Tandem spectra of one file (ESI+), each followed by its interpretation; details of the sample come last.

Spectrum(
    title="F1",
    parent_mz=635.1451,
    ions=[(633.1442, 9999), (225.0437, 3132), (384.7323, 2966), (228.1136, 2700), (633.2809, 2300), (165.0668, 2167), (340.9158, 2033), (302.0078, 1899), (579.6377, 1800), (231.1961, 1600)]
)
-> Tentative composition C27H30NaO16+. What was isolated is the M+2 isotope of that ion. It comes off at 8.3 min.

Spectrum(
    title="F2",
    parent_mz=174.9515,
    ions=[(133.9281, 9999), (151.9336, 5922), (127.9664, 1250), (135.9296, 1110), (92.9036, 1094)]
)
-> Reads as inorganic or metal-containing ion. A better scan would help confirm this. It comes off at 9.7 min.

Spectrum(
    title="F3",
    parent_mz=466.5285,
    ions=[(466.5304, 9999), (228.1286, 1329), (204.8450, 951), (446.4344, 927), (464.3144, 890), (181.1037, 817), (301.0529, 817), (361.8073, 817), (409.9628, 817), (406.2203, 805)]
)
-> Tentative composition C32H68N+. A better scan would help confirm this. It comes off at 9.8 min.

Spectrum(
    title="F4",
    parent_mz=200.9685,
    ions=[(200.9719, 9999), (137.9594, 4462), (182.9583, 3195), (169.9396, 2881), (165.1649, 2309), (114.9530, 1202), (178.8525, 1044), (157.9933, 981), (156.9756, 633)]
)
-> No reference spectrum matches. Formula: undetermined. Precursor loses H2O to 182.9583. It comes off at 8.6 min.

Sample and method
MS platform: maXis
Run type: blank
Title: skin swabs
Repository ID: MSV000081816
